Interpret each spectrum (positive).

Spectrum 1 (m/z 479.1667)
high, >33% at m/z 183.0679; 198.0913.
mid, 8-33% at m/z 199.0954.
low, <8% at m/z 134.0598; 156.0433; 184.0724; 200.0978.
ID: Tentative composition C22H27N2O10+. This scan alone may not settle the call. It comes off at 74 s.
Annotated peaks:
m/z 198.0913 C13H12NO+
m/z 183.0679 C12H9NO+•
m/z 134.0598 C8H8NO+

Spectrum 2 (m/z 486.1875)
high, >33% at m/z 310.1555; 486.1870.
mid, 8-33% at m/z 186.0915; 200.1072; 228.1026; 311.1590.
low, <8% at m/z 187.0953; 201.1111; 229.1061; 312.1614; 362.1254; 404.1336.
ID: [M+H]+ of C24H27N3O8; a weak lead is Cc1nccn1CC1CCc2c(c3cccc(OC4OC(C(=O)O)C(O)C(O)C4O)c3n2C)C1=O or something close to it. Class: Indoles and derivatives. It comes off at 106 s.
Ranked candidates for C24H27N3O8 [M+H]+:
Cc1nccn1CC1CCc2c(c3cccc(OC4OC(C(=O)O)C(O)C(O)C4O)c3n2C)C1=O 0.36
something else 0.64
Annotated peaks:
m/z 486.1870 C24H28N3O8+ precursor
m/z 310.1555 C18H20N3O2+
m/z 228.1026 C14H14NO2+
m/z 200.1072 C13H14NO+
m/z 186.0915 C12H12NO+

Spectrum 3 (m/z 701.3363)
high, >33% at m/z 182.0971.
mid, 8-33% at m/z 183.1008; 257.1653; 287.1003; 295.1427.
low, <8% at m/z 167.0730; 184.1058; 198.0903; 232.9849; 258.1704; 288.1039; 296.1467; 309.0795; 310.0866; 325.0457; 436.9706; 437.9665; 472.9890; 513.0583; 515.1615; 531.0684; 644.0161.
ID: Tentative formulas, best first: C37H48F3N4O4S+ 0.36. It comes off at 127 s.

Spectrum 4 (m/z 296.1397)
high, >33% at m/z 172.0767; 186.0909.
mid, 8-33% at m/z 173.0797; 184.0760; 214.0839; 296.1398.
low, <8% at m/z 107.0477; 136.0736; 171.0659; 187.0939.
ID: C17H18N3O2+; most likely C17H17N3O2 as [M+H]+. No structure assigned. Class: Indoles and derivatives. It comes off at 136 s.
Ranked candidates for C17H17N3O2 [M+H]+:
Cc1nccn1CC1CCc2[nH]c3cc(O)ccc3c2C1=O 0.15
Cc1nccn1CC1CCc2[nH]c3ccc(O)cc3c2C1=O 0.13
Cc1nccn1CC1CCc2[nH]c3c(O)cccc3c2C1=O (in silico) 0.07
something else 0.65
Annotated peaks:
m/z 296.1398 C17H18N3O2+ precursor
m/z 186.0909 C12H12NO+
m/z 184.0760 C12H10NO+
m/z 172.0767 C11H10NO+

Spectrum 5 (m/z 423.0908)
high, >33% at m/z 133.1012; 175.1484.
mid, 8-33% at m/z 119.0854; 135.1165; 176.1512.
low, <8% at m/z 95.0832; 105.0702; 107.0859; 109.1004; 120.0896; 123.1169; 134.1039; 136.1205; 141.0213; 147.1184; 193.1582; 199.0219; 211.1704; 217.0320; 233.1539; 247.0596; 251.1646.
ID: [M+Na]+ of C17H20O11; a weak lead is Sinapic acid glucuronide, COc1cc(C=CC(=O)O)cc(OC)c1OC1OC(C(=O)O)C(O)C(O)C1O or something close to it. Another ion of the same compound would help confirm this. It comes off at 143 s.
Annotated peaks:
m/z 199.0219 C6H8NaO6+
m/z 135.1165 C10H15+
m/z 133.1012 C10H13+
m/z 119.0854 C9H11+

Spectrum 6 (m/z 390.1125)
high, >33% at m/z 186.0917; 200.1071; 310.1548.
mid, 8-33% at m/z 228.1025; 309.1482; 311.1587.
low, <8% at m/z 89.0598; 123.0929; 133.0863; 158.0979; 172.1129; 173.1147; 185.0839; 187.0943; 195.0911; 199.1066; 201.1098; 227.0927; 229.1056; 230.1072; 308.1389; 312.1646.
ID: C18H20N3O5S+; most likely C18H19N3O5S as [M+H]+. No structure assigned. Class: Indoles and derivatives. It comes off at 172 s.
Ranked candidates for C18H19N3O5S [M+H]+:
Cc1nccn1CC1CCc2c(c3cccc(OS(=O)(=O)O)c3n2C)C1=O 0.46
Cc1nccn1CC1CCc2c(c3ccc(OS(=O)(=O)O)cc3n2C)C1=O 0.13
something else 0.41
Annotated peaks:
m/z 310.1548 C18H20N3O2+ (loss of SO3)
m/z 228.1025 C14H14NO2+
m/z 200.1071 C13H14NO+
m/z 186.0917 C12H12NO+
m/z 172.1129 C12H14N+

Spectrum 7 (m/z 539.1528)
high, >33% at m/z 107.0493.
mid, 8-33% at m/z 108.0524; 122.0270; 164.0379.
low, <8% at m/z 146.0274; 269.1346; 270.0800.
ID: Low-mass fragments fit 107.0493 C7H7O+. Tentative formulas, best first: C24H31N2O8S2+ 0.36. It comes off at 176 s.

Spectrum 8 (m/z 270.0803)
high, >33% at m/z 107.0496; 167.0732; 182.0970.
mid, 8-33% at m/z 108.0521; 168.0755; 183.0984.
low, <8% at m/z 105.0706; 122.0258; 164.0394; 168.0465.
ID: Low-mass fragments fit 107.0496 C7H7O+. Tentative formulas, best first: C15H13ClN3+ 0.29. It comes off at 177 s.

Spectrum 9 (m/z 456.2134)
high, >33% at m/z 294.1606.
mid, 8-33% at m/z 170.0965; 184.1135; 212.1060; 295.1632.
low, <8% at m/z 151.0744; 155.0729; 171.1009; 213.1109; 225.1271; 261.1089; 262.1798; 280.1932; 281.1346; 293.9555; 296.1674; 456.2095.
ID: Losses from the precursor: C6H10O5 to 294.1606. Low-mass fragments fit 170.0965 C12H12N+. It comes off at 191 s.

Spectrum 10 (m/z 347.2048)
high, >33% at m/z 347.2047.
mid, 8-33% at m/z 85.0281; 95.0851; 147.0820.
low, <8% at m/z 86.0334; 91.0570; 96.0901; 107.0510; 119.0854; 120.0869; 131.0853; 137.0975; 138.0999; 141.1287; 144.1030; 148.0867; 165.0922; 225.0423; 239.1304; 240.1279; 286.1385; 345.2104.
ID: Low-mass fragments fit 131.0853 C10H11+, 119.0854 C9H11+, 95.0851 C7H11+, 85.0281 C4H5O2+. It comes off at 195 s.

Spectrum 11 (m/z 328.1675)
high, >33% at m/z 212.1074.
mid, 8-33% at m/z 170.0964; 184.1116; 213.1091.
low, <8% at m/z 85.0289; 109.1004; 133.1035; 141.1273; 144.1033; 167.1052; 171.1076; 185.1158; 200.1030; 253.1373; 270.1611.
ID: Tentative composition C18H22N3O3+. It comes off at 198 s.
Annotated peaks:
m/z 212.1074 C14H14NO+
m/z 184.1116 C13H14N+
m/z 170.0964 C12H12N+
m/z 85.0289 C4H5O2+

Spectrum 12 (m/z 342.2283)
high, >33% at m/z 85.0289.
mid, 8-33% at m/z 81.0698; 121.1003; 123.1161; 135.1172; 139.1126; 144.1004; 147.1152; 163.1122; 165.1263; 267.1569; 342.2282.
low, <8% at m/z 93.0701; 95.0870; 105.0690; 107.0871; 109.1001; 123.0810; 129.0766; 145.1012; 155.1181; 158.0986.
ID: Ion formula C18H32NO5+; adduct and structure open. This scan alone may not settle the call. It comes off at 208 s.
Annotated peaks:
m/z 342.2282 C18H32NO5+ precursor
m/z 163.1122 C11H15O+
m/z 139.1126 C9H15O+
m/z 135.1172 C10H15+
m/z 123.1161 C9H15+
m/z 123.0810 C8H11O+
m/z 121.1003 C9H13+
m/z 105.0690 C8H9+
m/z 93.0701 C7H9+
m/z 85.0289 C4H5O2+
m/z 81.0698 C6H9+

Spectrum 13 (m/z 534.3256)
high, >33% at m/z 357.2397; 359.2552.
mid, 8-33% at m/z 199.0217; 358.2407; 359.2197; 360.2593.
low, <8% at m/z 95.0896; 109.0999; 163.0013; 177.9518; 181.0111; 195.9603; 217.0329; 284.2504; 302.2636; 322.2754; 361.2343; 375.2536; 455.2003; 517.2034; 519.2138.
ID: Tentative composition C26H48NO10+. This scan alone may not settle the call. It comes off at 275 s.

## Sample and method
Organism or sample type: Homo sapiens
MS platform: maXis
Study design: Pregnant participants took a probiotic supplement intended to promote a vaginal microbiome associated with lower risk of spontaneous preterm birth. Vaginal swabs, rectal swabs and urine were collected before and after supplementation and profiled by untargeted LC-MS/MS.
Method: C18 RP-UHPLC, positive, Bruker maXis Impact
Treatment: before probiotic supplement
Material: urine
Clinical group: pregnant
Title: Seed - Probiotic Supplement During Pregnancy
